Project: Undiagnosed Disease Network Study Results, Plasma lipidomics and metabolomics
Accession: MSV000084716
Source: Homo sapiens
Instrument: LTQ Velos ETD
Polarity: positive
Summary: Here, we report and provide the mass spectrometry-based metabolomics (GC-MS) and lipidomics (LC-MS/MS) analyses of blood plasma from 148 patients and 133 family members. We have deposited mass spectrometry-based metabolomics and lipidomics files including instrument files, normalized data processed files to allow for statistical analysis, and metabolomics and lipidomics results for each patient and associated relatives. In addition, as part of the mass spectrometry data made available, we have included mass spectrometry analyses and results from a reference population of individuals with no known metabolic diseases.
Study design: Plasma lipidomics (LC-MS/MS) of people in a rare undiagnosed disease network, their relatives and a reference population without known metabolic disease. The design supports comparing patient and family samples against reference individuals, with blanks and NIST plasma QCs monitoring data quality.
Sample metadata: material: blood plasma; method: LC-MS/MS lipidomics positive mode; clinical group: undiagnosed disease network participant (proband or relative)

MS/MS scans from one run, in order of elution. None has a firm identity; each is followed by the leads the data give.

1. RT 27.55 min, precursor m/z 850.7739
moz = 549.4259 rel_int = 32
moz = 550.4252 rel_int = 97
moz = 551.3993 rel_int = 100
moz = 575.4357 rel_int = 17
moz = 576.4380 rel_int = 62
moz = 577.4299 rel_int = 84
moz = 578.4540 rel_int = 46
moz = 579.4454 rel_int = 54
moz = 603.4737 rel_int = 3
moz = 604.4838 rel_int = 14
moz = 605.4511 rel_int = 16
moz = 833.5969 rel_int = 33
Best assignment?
Tentative composition C53H102NO6+. What was isolated is the M+2 isotope of that ion.

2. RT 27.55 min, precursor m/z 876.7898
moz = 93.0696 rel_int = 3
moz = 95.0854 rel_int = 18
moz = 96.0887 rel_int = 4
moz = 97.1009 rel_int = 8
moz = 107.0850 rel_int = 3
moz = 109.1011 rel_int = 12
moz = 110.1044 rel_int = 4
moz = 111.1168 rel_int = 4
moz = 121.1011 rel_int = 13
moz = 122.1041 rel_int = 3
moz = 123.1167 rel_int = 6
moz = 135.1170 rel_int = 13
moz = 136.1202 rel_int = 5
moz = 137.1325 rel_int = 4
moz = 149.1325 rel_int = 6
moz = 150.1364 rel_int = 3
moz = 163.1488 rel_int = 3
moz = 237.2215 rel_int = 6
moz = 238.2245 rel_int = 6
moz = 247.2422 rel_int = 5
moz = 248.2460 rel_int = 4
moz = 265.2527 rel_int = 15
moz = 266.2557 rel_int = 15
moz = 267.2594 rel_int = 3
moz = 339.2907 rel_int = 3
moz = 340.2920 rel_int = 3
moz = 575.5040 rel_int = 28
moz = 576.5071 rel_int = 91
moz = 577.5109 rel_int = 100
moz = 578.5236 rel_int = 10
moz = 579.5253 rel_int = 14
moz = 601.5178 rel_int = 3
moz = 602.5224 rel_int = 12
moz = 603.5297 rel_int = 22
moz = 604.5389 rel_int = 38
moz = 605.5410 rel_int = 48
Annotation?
Tentative composition C55H104NO6+. What was isolated is the M+2 isotope of that ion.

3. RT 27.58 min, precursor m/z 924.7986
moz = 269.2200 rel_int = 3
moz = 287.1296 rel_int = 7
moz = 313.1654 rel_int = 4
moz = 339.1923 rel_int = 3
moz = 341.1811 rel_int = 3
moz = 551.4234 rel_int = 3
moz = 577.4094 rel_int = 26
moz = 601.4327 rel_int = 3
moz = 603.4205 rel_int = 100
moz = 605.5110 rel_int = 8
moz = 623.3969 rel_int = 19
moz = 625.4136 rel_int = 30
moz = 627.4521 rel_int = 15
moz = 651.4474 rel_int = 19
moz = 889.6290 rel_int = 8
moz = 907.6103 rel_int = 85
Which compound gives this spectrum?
Tentative composition C59H106NO6+. Much of the strong signal is not assigned to this ion.

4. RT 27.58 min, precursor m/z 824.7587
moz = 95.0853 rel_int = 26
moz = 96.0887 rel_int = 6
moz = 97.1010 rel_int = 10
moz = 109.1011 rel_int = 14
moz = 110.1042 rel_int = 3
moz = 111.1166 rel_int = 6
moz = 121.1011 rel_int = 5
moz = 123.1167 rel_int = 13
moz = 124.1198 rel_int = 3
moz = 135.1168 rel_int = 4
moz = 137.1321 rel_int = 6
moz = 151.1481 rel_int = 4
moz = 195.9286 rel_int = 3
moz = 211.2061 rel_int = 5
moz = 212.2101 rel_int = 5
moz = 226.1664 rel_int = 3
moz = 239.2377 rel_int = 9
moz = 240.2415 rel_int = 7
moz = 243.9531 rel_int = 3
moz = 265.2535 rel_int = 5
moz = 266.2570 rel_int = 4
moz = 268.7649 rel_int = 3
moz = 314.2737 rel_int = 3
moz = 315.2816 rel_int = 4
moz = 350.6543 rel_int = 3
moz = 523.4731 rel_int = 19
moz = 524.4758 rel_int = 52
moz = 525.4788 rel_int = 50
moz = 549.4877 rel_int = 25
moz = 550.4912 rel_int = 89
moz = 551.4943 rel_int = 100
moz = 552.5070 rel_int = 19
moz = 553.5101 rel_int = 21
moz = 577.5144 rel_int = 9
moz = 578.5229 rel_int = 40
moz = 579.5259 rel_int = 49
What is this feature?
Tentative composition C51H100NO6+. What was isolated is the M+2 isotope of that ion.

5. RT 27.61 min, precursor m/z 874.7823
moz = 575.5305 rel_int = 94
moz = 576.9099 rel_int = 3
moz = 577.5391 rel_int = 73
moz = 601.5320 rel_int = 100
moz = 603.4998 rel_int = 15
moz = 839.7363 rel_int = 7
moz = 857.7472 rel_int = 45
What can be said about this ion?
Ion formula C55H104NO6+; adduct and structure open. A better scan would help confirm this.

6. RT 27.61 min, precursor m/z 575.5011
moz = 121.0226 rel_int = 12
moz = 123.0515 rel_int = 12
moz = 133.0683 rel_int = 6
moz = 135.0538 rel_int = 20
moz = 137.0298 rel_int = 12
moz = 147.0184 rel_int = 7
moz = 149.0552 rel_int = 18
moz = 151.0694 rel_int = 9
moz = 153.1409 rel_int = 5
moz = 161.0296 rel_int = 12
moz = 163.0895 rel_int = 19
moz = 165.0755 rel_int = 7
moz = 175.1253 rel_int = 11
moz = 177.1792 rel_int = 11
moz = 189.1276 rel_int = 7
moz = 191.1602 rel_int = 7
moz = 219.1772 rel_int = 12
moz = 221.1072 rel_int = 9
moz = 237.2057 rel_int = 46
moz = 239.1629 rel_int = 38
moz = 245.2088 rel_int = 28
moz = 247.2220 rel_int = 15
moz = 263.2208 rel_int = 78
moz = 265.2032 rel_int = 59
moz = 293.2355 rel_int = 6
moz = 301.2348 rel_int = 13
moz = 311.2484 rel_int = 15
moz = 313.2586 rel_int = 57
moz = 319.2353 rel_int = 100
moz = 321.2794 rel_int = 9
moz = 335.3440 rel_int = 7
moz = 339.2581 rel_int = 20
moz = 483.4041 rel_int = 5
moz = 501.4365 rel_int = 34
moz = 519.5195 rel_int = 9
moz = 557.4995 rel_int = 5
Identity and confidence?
Ion formula C37H67O4+; adduct and structure open. A better scan would help confirm this. Much of the strong signal is not assigned to this ion.

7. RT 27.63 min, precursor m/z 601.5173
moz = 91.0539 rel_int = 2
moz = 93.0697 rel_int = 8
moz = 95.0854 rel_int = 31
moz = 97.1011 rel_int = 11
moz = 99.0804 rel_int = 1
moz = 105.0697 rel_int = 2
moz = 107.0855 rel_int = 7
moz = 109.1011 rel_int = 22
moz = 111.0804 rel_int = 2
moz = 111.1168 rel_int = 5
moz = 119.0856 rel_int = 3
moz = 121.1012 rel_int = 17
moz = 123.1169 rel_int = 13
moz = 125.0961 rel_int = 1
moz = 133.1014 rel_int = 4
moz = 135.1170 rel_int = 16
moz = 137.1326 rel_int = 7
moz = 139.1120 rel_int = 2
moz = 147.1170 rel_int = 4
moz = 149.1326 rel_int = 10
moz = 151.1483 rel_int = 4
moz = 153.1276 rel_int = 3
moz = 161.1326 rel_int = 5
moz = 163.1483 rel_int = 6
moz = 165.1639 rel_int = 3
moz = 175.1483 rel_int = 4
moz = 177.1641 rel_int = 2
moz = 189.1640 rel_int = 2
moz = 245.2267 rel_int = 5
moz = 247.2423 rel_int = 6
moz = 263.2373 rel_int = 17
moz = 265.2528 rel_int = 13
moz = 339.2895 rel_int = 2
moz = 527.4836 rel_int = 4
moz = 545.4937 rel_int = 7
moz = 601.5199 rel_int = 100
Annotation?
Tentative composition C39H69O4+.

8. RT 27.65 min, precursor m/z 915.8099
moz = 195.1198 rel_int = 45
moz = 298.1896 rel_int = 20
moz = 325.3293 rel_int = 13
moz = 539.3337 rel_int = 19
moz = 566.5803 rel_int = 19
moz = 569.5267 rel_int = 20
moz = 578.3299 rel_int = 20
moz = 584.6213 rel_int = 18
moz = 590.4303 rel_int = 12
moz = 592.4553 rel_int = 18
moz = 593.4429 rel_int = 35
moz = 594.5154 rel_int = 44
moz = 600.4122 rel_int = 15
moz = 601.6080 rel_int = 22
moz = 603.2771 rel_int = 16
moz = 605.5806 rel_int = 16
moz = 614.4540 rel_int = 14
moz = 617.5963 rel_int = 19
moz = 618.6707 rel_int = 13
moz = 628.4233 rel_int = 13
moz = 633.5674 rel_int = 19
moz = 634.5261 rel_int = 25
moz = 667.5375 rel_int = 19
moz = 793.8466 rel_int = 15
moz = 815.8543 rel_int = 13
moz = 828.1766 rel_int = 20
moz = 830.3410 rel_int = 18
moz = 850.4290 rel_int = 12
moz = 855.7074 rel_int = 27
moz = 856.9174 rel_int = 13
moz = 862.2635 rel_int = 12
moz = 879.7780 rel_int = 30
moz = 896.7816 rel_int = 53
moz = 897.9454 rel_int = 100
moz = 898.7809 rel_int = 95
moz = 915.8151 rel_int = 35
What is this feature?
Tentative composition C57H107N2O6+. Another ion of the same compound would help confirm this. Much of the strong signal is not assigned to this ion.

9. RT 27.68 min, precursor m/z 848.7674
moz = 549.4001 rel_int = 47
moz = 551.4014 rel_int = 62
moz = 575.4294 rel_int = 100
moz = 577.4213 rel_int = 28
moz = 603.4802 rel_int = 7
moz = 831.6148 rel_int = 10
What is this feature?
Tentative composition C53H102NO6+. Much of the strong signal is not assigned to this ion.

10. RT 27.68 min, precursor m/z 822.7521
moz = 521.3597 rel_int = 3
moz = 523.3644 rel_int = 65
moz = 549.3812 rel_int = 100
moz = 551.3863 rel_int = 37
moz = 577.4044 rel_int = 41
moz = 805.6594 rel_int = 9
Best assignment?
Tentative composition C51H100NO6+. Much of the strong signal is not assigned to this ion.

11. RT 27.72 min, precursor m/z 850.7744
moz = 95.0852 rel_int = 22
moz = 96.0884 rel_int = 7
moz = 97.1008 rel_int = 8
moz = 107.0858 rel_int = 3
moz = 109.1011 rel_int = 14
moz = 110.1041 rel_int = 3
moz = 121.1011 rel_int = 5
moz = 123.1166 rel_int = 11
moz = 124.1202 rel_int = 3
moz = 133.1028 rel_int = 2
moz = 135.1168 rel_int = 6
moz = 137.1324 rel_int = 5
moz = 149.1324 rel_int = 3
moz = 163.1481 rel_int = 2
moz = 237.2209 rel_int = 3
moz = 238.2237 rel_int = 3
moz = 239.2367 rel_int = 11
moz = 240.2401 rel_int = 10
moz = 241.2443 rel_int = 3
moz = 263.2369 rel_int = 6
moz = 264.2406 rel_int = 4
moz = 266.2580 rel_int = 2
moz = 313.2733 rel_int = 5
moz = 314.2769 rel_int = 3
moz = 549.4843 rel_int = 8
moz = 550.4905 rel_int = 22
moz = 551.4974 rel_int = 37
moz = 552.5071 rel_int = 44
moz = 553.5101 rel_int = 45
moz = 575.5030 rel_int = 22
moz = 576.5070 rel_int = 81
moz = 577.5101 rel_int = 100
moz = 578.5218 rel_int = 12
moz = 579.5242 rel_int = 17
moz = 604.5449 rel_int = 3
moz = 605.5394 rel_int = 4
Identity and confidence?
Ion formula C53H102NO6+; adduct and structure open. What was isolated is the M+2 isotope of that ion.

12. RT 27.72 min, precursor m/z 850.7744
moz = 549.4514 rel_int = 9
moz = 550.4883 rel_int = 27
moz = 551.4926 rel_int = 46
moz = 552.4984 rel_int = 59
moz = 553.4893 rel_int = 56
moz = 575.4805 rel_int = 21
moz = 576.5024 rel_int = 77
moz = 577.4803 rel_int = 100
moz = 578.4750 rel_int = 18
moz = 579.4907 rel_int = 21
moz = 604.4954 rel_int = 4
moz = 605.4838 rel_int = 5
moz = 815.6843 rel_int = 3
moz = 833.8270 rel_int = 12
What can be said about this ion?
Tentative composition C53H102NO6+. What was isolated is the M+2 isotope of that ion.

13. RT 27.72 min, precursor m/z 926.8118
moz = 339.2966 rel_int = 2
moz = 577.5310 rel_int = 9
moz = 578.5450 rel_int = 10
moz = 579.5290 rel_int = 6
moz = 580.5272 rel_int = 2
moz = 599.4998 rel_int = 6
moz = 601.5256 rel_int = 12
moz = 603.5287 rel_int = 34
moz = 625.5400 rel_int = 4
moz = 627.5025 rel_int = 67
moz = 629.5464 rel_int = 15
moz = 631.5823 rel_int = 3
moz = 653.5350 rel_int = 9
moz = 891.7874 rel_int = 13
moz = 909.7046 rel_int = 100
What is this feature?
Tentative composition C59H108NO6+. A better scan would help confirm this.

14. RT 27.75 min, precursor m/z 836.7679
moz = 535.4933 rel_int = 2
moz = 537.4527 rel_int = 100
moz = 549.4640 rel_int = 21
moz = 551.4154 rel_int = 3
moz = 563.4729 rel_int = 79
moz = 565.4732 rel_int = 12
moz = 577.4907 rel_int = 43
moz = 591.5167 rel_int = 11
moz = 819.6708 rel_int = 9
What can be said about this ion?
Tentative composition C52H102NO6+.

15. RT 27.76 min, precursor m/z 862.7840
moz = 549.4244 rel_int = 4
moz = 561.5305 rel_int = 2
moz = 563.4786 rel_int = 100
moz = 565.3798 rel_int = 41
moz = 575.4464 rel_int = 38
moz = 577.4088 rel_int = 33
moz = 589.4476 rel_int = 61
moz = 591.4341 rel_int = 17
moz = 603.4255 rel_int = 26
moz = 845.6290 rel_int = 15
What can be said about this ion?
Ion formula C54H104NO6+; adduct and structure open. A better scan would help confirm this. Much of the strong signal is not assigned to this ion.
